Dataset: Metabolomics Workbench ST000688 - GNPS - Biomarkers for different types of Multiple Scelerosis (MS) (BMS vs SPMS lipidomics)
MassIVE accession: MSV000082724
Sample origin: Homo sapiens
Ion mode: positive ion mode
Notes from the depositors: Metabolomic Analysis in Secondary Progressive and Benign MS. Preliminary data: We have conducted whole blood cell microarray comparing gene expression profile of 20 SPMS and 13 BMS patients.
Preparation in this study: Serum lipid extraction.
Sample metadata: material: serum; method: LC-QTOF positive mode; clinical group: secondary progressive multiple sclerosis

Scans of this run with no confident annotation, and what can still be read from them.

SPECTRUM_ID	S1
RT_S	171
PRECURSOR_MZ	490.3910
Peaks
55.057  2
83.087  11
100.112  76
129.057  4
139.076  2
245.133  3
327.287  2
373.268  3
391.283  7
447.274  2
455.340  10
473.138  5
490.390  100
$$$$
Ion C30H52NO4+, likely [M+H]+ of C30H51NO4; structure open.
Peak assignments: m/z 490.390 precursor; m/z 391.283 C24H39O4+ loss of C6H13N; m/z 100.112 C6H14N+

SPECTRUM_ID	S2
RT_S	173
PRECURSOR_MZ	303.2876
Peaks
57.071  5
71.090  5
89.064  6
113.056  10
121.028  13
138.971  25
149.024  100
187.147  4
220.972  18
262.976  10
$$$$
Tentative composition C18H39O3+. A better scan would help confirm this.

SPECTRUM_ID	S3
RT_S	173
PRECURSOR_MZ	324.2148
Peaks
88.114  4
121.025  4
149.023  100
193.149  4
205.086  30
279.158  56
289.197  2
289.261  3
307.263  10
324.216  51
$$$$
Ion C18H30NO4+, likely [M+NH4]+ of C18H26O4; structure open. A better scan would help confirm this.
Peak assignments: m/z 324.216 precursor; m/z 279.158 C16H23O4+ loss of C2H7N; m/z 149.023 C8H5O3+

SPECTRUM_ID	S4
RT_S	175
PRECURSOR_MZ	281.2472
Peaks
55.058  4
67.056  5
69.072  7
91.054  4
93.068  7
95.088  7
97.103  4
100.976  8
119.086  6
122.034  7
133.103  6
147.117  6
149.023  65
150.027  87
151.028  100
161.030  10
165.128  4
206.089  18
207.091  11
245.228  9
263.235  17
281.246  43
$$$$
The ion is C18H33O2+. A better scan would help confirm this. Some main peaks are unassigned, so the spectrum may be mixed.

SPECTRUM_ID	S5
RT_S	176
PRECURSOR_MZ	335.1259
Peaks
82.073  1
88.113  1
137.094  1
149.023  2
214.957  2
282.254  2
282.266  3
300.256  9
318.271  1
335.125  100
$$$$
Tentative composition C19H20NaO4+. A better scan would help confirm this.

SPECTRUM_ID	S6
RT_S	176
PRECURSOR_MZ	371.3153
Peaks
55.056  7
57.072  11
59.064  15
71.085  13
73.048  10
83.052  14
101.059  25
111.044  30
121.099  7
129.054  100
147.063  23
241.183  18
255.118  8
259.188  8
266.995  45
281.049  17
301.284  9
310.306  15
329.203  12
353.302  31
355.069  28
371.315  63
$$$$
Mass differences fit H2O to 353.302. By mass alone: 71.085 C5H11+.

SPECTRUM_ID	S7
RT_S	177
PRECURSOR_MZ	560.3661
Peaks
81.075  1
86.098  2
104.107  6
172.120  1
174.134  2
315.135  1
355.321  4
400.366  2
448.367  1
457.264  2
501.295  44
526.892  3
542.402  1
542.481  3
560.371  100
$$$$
Ion C27H56NNaO7P+, likely [M+Na]+ of C27H56NO7P; structure open. Likely class: Glycerophospholipids.
Peak assignments: m/z 560.371 precursor; m/z 501.295 C24H47NaO7P+ loss of C3H9N; m/z 355.321 C22H43O3+; m/z 104.107 C5H14NO+

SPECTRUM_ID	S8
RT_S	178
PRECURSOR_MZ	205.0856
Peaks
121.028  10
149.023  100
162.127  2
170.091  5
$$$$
[M+H-H2O]+ of C12H14O4; probably Monobutyl phthalate, CCCCOC(=O)c1ccccc1C(=O)O or a near isomer. Likely class: Benzene and substituted derivatives.
Peak assignments: m/z 149.023 C8H5O3+ loss of C4H8; m/z 121.028 C7H5O2+ loss of C5H8O
Chance of each structure for C12H14O4 [M+H-H2O]+: Monobutyl phthalate, CCCCOC(=O)c1ccccc1C(=O)O: 0.43; other: 0.57

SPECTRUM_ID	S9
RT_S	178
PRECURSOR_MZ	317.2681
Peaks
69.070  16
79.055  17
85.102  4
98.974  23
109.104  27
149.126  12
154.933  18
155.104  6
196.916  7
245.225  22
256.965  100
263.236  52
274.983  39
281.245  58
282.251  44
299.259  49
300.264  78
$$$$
Ion C18H37O4+, likely [M+H]+ of C18H36O4; structure open. Likely class: Fatty Acyls.
Peak assignments: m/z 299.259 C18H35O3+ loss of H2O; m/z 281.245 C18H33O2+ loss of 2 H2O; m/z 263.236 C18H31O+ loss of 3 H2O; m/z 245.225 C18H29+ loss of H8O4; m/z 85.102 C6H13+; m/z 79.055 C6H7+; m/z 69.070 C5H9+
Chance of each structure for C18H36O4 [M+H]+: 9,10-Dihydroxystearic acid, CCCCCCCCC(O)C(O)CCCCCCCC(=O)O: 0.30; 9,18-dihydroxyoctadecanoic acid, O=C(O)CCCCCCCC(O)CCCCCCCCCO: 0.05; 1-[(2S,5R)-5-ethyloxolan-2-yl]dodecane-1,4,5-triol, CCCCCCCC(O)C(O)CCC(O)C1CCC(CC)O1: 0.04; 10,11-dihydroxy stearic acid, CCCCCCCC(O)C(O)CCCCCCCCC(=O)O: 0.04; other: 0.57

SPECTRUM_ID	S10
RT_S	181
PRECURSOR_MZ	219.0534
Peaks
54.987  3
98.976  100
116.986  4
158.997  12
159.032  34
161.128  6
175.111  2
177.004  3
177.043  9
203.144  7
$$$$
Reads as metal adduct ion.

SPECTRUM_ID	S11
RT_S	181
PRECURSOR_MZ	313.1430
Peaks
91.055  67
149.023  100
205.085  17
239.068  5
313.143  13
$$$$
Tentatively Benzyl butyl phthalate, CCCCOC(=O)c1ccccc1C(=O)OCc1ccccc1 or a related isomer (C19H20O4, [M+H]+). Likely class: Benzene and substituted derivatives.
Peak assignments: m/z 313.143 precursor; m/z 205.085 C12H13O3+; m/z 149.023 C8H5O3+; m/z 91.055 C7H7+
Chance of each structure for C19H20O4 [M+H]+: Benzyl butyl phthalate, CCCCOC(=O)c1ccccc1C(=O)OCc1ccccc1: 0.58; other: 0.42

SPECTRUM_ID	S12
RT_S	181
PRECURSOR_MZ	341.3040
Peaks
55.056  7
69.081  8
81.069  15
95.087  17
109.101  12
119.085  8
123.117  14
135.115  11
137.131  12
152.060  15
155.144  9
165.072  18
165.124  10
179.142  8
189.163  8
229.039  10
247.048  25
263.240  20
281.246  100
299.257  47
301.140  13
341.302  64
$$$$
Ion C21H41O3+, likely [M+H]+ of C21H40O3; structure open.
Peak assignments: m/z 341.302 precursor; m/z 299.257 C18H35O3+ loss of C3H6; m/z 281.246 C18H33O2+ loss of C3H8O; m/z 179.142 C12H19O+; m/z 155.144 C10H19O+; m/z 123.117 C9H15+; m/z 119.085 C9H11+; m/z 109.101 C8H13+; m/z 95.087 C7H11+; m/z 81.069 C6H9+

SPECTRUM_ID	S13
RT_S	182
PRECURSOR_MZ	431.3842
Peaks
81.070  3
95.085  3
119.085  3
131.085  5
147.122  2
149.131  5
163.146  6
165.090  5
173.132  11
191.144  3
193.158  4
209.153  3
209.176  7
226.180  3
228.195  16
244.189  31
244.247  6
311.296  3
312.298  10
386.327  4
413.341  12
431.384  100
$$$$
Mass differences fit C2H7N to 386.327. By mass alone: 173.132 C13H17+, 81.070 C6H9+.

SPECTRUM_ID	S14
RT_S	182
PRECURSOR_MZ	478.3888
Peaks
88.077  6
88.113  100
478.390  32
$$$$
Tentative composition C29H52NO4+.
Peak assignments: m/z 478.390 precursor; m/z 88.113 C5H14N+

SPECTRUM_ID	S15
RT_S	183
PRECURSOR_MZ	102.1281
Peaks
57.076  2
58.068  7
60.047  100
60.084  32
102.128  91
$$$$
Tentative composition C6H16N+.

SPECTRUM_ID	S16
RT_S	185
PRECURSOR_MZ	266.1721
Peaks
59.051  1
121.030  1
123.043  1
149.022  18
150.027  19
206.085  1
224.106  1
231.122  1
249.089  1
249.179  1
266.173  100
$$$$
The ion is C13H25NNaO3+. Another ion of the same compound would help confirm this.

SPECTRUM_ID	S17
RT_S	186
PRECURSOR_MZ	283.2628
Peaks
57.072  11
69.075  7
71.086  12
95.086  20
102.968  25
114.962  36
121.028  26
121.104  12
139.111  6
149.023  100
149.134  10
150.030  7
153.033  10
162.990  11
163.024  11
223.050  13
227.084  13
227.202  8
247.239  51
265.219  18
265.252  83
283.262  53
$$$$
The ion is C18H35O2+. May be an in-source fragment.

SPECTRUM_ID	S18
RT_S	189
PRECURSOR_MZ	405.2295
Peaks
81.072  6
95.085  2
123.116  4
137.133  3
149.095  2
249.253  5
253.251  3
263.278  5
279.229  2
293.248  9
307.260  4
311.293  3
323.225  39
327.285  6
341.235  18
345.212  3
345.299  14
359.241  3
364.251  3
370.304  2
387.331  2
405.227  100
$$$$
By mass alone: 137.133 C10H17+, 95.085 C7H11+.

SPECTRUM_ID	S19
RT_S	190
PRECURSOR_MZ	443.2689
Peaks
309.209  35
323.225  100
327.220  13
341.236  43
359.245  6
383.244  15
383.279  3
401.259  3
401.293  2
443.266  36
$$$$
Candidate ion formulas, none certain: C21H39N4O4S+ 0.09.

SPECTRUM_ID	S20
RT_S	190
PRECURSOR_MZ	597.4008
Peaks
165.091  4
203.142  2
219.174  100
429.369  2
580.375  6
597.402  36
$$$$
Candidate ion formulas, none certain: C34H53N4O5+ 0.36.

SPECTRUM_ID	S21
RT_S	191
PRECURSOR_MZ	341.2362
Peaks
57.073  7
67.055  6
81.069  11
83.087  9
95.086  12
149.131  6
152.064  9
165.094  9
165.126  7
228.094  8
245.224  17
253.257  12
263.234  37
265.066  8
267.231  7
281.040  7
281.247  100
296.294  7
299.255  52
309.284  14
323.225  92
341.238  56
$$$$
Mass differences fit H2O to 323.225. By mass alone: 95.086 C7H11+, 81.069 C6H9+, 67.055 C5H7+.

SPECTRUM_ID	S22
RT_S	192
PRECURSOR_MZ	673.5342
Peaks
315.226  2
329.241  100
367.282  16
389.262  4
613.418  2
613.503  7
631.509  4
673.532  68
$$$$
Candidate ion formulas, none certain: C37H73N2O8+ 0.08.
